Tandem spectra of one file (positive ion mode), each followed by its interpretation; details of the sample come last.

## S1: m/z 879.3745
strong (>30%): 177.0557 [C10H9O3+] 265.1523 291.1332 [C15H19N2O4+] 439.1858 615.2278 703.3315
medium (5-30%): 178.0603 325.1051 351.0839 [C15H15N2O8+] 373.2724 413.2039 589.2510 704.3365 705.3399
Interpretation: C48H55N4O12+; most likely C48H54N4O12 as [M+H]+. No structure assigned. Retention 5.0 min.
Chance of each structure for C48H54N4O12 [M+H]+: COc1cc(C=CC(=O)NCCCCNC(=O)C=Cc2cc(OC)c3c(c2)C(C(=O)NCCCCNC(=O)C=Cc2ccc(O)c(OC)c2)C(c2ccc(O)c(OC)c2)O3)ccc1O (in silico) (0.12); not listed (0.88)

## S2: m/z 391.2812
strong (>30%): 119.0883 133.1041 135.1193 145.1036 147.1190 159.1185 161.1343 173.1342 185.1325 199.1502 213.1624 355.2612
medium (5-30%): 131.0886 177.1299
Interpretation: Ion formula C24H39O4+; adduct and structure open. A better scan would help confirm this. Much of the strong signal is not assigned to this ion. Retention 5.0 min.

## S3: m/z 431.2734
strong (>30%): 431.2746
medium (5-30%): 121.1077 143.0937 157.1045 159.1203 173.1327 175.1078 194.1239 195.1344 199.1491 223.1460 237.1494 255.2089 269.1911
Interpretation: Ion formula C24H40NaO5+; adduct and structure open. A better scan would help confirm this. Retention 5.0 min.

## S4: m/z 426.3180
strong (>30%): 159.1195 355.2624 [C24H35O2+ (loss of H9NO3)]
medium (5-30%): 133.1037 135.1203 147.1197 161.1336 [C12H17+] 173.1339 [C13H17+] 177.1286 [C12H17O+] 195.1374 [C12H19O2+] 199.1506 213.1639 [C16H21+] 227.1773 337.2525 [C24H33O+ (loss of H11NO4)] 356.2639
Interpretation: [M+NH4]+ of C24H40O5, probably Muricholic acid, CC(CCC(=O)O)C1CCC2C3C(O)C(O)C4CC(O)CCC4(C)C3CCC12C. Retention 5.0 min.
Chance of each structure for C24H40O5 [M+NH4]+: Muricholic acid, CC(CCC(=O)O)C1CCC2C3C(O)C(O)C4CC(O)CCC4(C)C3CCC12C (0.71); CC(CCC(=O)O)C1CCC2C3C(O)CC4CC(O)CCC4(C)C3C(O)CC12C (0.05); not listed (0.24)

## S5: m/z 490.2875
strong (>30%): 234.1489 [C14H20NO2+] 235.1542
medium (5-30%): 86.1007 116.0730 145.1041 147.1196 159.1154 175.1468 229.1581 [C16H21O+] 429.2254 [C25H33O6+ (loss of CH7N3)] 431.2746 447.2347 [C23H33N3O6+•] 465.2509 483.2549
Interpretation: Best ion formula, uncertain: C26H40N3O6+. Retention 5.0 min.

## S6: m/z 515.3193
strong (>30%): 112.1155 259.1805 [C16H23N2O+]
medium (5-30%): 116.0759 146.0996 260.1825 287.1755 [C17H23N2O2+]
weak (<5%): 113.1183 188.0718 229.1543 288.1798
Interpretation: C28H43N4O5+; most likely C28H42N4O5 as [M+H]+. No structure assigned. Retention 5.1 min.

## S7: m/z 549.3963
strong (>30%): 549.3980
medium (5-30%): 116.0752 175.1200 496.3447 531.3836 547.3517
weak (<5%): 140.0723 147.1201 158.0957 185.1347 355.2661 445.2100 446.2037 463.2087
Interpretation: Ion formula C30H53N4O5+; adduct and structure open. A better scan would help confirm this. Retention 5.1 min.

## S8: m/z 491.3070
strong (>30%): 128.0736 130.0899 183.1873 234.1497 [C14H20NO2+] 255.1700 [C13H23N2O3+] 304.1507 327.1943 404.2288 [C22H32N2O5+•] 473.2959
medium (5-30%): 192.1391 [C12H18NO+] 259.1317 [C16H19O3+] 377.2388 405.2347 474.3044
Interpretation: Best ion formula, uncertain: C27H43N2O6+. A better scan would help confirm this. Retention 5.1 min.

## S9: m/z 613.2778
strong (>30%): 337.2484 [C19H33N2O3+] 462.2614 463.2719 [C23H43O7S+]
medium (5-30%): 180.1038 185.1359 [C11H21S+] 208.0654 [C7H14NO4S+] 335.2358 393.2443 411.2464 460.2561 478.2596 480.2730 536.2559 611.3434
Interpretation: Best ion formula, uncertain: C26H49N2O10S2+. Retention 5.1 min.
Chance of each structure for C26H45NO10S2 [M+NH4]+: 3-Sulfocholyltaurine, CC(CCC(=O)NCCS(=O)(=O)O)C1CCC2C3C(O)CC4CC(OS(=O)(=O)O)CCC4(C)C3CC(O)C12C (0.32); not listed (0.68)

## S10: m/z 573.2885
strong (>30%): 283.1638
medium (5-30%): 116.0753 126.0638 147.0856 170.0826 [C8H12NO3+] 239.1351 [C7H19N4O5+] 263.1371 284.1723 [C11H26NO7+] 311.1607 [C15H23N2O5+] 312.1565 [C14H22N3O5+] 429.2294 465.2508 534.2202 571.3040
Interpretation: Best ion formula, uncertain: C29H41N4O8+. A better scan would help confirm this. Retention 5.1 min.

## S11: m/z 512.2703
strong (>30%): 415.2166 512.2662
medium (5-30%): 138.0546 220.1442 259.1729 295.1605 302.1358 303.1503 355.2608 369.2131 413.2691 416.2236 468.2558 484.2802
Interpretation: Mass differences fit CO to 484.2802. Retention 5.1 min.

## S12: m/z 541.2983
strong (>30%): 138.0943 251.1755 [C14H23N2O2+] 279.1704 [C15H23N2O3+]
medium (5-30%): 116.0733 120.0851 139.0963 140.1116 207.1503 [C12H19N2O+] 235.1425 252.1802 261.1586 [C15H21N2O2+] 263.1390 [C14H19N2O3+] 382.2187 [C27H28NO+] 426.2390 [C24H32N3O4+]
Interpretation: C29H41N4O6+; most likely C29H40N4O6 as [M+H]+. No structure assigned. Retention 5.1 min.

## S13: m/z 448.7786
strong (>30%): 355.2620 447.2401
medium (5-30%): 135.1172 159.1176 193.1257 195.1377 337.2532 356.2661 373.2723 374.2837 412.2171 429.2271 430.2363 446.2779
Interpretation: Fragments with one fitting formula: 159.1176 C12H15+, 135.1172 C10H15+. Retention 5.2 min.

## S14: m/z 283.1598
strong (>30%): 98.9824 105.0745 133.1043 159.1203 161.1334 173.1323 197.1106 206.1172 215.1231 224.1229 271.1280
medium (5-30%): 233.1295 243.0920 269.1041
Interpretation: Fragments with one fitting formula: 161.1334 C12H17+. Retention 5.2 min.

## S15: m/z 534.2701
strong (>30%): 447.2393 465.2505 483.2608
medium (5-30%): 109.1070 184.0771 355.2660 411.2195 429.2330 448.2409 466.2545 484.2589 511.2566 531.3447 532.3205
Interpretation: No annotation. Retention 5.2 min.

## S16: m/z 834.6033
strong (>30%): 355.2615 [C24H35O2+] 373.2708 391.2855 [C24H39O4+] 431.2757 [C33H35+]
medium (5-30%): 337.2516 [C24H33O+] 356.2701 374.2728 392.2910 426.3263 427.3180 [C28H43O3+] 429.2642 [C26H37O5+] 431.2163 632.9255
weak (<5%): 432.2808
Interpretation: Best ion formula, uncertain: C48H84NO10+. Retention 5.2 min.

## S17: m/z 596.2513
strong (>30%): 126.0249 208.0629 [C7H14NO4S+] 319.2439 337.2513 [C24H33O+] 338.2535 462.2645
medium (5-30%): 180.1027 [C10H14NO2+] 199.1482 [C15H19+] 209.1344 [C16H17+] 213.1655 [C16H21+] 227.1436 [C16H19O+] 227.1834 [C14H27S+] 229.1562 463.2699
Interpretation: [M+H]+ of C26H45NO10S2; a weak lead is 3-Sulfocholyltaurine, CC(CCC(=O)NCCS(=O)(=O)O)C1CCC2C3C(O)CC4CC(OS(=O)(=O)O)CCC4(C)C3CC(O)C12C or something close to it. Retention 5.2 min.
Chance of each structure for C26H45NO10S2 [M+H]+: 3-Sulfocholyltaurine, CC(CCC(=O)NCCS(=O)(=O)O)C1CCC2C3C(O)CC4CC(OS(=O)(=O)O)CCC4(C)C3CC(O)C12C (0.40); CC(CCC(=O)NCCS(=O)(=O)O)C1CCC2C3C(OS(=O)(=O)O)CC4CC(O)CCC4(C)C3CC(O)C12C (0.13); CC(CCC(=O)NCCS(=O)(=O)O)C1CCC2C3C(OS(=O)(=O)O)C(O)C4CC(O)CCC4(C)C3CCC12C (0.06); not listed (0.41)

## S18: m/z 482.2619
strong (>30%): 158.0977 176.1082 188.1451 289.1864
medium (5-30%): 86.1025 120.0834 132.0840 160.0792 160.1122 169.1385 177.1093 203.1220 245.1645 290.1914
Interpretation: Fragments with one fitting formula: 160.1122 C11H14N+, 158.0977 C11H12N+. Retention 5.2 min.

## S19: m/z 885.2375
strong (>30%): 885.2404 [C40H46NaO21+ precursor]
medium (5-30%): 115.0906 167.0746 177.0562 [C10H9O3+] 178.0553 343.0711 [C23H12NaO2+] 355.2566 357.2774 358.2740 373.2737 391.2805 431.2802 554.2813 579.1511
Interpretation: [M+Na]+ of C40H46O21; probably COc1cc(C=CC(=O)OCC2OC(COC(C)=O)(OC3OC(COC(C)=O)C(OC(C)=O)C(O)C3OC(C)=O)C(OC(=O)C=Cc3ccc(O)c(OC)c3)C2O)ccc1O or a near isomer. A better scan would help confirm this. Retention 5.3 min.
Chance of each structure for C40H46O21 [M+Na]+: COc1cc(C=CC(=O)OCC2OC(COC(C)=O)(OC3OC(COC(C)=O)C(OC(C)=O)C(O)C3OC(C)=O)C(OC(=O)C=Cc3ccc(O)c(OC)c3)C2O)ccc1O (0.16); COc1cc(C=CC(=O)OCC2OC(COC(C)=O)(OC3OC(COC(C)=O)C(O)C(OC(C)=O)C3OC(C)=O)C(OC(=O)C=Cc3ccc(O)c(OC)c3)C2O)ccc1O (0.09); COc1cc(C=CC(=O)OCC2OC(COC(C)=O)(OC3OC(COC(C)=O)C(OC(C)=O)C(OC(C)=O)C3O)C(OC(=O)C=Cc3ccc(O)c(OC)c3)C2O)ccc1O (0.05); COc1cc(C=CC(=O)OCC2OC(CO)(OC3OC(COC(C)=O)C(OC(C)=O)C(O)C3OC(C)=O)C(OC(=O)C=Cc3ccc(OC(C)=O)c(OC)c3)C2O)ccc1O (in silico) (0.04); not listed (0.66)

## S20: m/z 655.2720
strong (>30%): 655.2733 [C36H39N4O8+ precursor]
medium (5-30%): 542.2518
weak (<5%): 116.0743 177.0563 [C13H7N+•] 225.1244 [C11H17N2O3+] 227.1803 [C17H23+] 249.1490 [C15H21O3+] 520.2708 521.2725 536.2328 537.2394 538.2510 [C33H34N2O5+•] 540.2327 543.2716 [C34H39O6+]
Interpretation: Best ion formula, uncertain: C36H39N4O8+. A better scan would help confirm this. Retention 5.4 min.

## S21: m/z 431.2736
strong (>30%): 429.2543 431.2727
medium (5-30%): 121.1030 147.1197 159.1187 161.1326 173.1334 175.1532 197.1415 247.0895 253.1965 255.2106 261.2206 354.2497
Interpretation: Fragments with one fitting formula: 173.1334 C13H17+, 161.1326 C12H17+. Retention 5.4 min.

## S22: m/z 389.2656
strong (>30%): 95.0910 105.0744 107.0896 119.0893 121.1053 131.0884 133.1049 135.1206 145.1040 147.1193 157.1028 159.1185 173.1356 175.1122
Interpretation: Ion formula C24H37O4+; adduct and structure open. A better scan would help confirm this. Much of the strong signal is not assigned to this ion. Retention 5.4 min.

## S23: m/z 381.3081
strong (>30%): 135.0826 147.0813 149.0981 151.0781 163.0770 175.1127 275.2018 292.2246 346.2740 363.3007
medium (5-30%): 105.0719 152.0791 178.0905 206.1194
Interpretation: Best ion formula, uncertain: C22H41N2O3+. The call may need more than this one scan. Much of the strong signal is not assigned to this ion. Retention 5.4 min.

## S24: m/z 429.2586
strong (>30%): 133.1054 134.1076 135.1198 147.1136 159.1156 189.1585 337.2490 [C22H34NaO+ (loss of C2H4O4)] 355.2658 [C24H35O2+ (loss of H3NaO3)] 356.2687 [C22H37NaO2+•] 373.2734 429.2603 [C24H38NaO5+ precursor]
medium (5-30%): 107.0904 174.1370 254.2001
Interpretation: Best ion formula, uncertain: C24H38NaO5+. Retention 5.4 min.

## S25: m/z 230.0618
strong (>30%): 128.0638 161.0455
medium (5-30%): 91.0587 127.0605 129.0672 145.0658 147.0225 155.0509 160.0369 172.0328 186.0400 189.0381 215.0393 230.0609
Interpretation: Ion formula C13H12NOS+; adduct and structure open. A better scan would help confirm this. Much of the strong signal is not assigned to this ion. Retention 5.4 min.

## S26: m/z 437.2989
strong (>30%): 204.1743 [C14H22N+] 267.2077 [C15H27N2O2+] 276.1942
medium (5-30%): 84.0873 109.1065 125.0956 [C8H13O+] 135.0841 192.1378 [C12H18NO+] 201.1264 [C14H17O+] 222.1845 [C14H24NO+] 268.2099 277.1910 [C16H25N2O2+] 339.2274 [C18H31N2O4+ (loss of C6H10O)] 367.2617 [C20H35N2O4+ (loss of C4H6O)]
Interpretation: Best ion formula, uncertain: C24H41N2O5+. A better scan would help confirm this. Retention 5.5 min.

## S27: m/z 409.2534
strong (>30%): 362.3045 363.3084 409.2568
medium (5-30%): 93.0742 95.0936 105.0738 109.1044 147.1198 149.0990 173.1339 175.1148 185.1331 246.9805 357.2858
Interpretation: Best ion formula, uncertain: C23H37O6+. The call may need more than this one scan. Much of the strong signal is not assigned to this ion. Retention 5.5 min.

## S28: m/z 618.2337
strong (>30%): 148.0075 [C4H6NO3S+] 395.2520 484.2480 502.2571 520.2630 521.2720 [C26H42NaO9+ (loss of H3NOS2)]
medium (5-30%): 162.0611 363.1634 396.2612 464.2597 476.2489 485.2496 522.2621 [C26H43NaO7S+•] 539.9945
Interpretation: C26H45NNaO10S2+; most likely C26H45NO10S2 as [M+Na]+. No structure assigned. Class: Steroids and steroid derivatives. Retention 5.5 min.
Chance of each structure for C26H45NO10S2 [M+Na]+: 3-Sulfocholyltaurine, CC(CCC(=O)NCCS(=O)(=O)O)C1CCC2C3C(O)CC4CC(OS(=O)(=O)O)CCC4(C)C3CC(O)C12C (0.07); CC(CCC(=O)NCCS(=O)(=O)O)C1CCC2C3C(OS(=O)(=O)O)C(O)C4CC(O)CCC4(C)C3CCC12C (0.03); CC(CCC(=O)NCCS(=O)(=O)O)C1CCC2C3C(OS(=O)(=O)O)CC4CC(O)CCC4(C)C3CC(O)C12C (0.03); not listed (0.87)

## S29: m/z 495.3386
strong (>30%): 149.0985 183.1867 [C11H23N2+] 255.1699 [C13H23N2O3+]
medium (5-30%): 128.0742 128.1105 147.1185 166.1603 [C11H20N+] 189.1288 [C13H17O+] 210.1487 [C12H20NO2+] 256.1740 320.2215 [C19H30NO3+] 331.2265 [C21H31O3+] 334.2379 [C20H32NO3+] 477.3237
Interpretation: Best ion formula, uncertain: C27H47N2O6+. Retention 5.5 min.

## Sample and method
Sample origin: Mus musculus
Instrument: maXis 4G
Run details: extract: methanol-water (7:3); material: feces; time: time point 2; treatment: glycocholic acid gavage
Dataset: Bile acids gavage experiment
Tags: bile acids, mice
Repository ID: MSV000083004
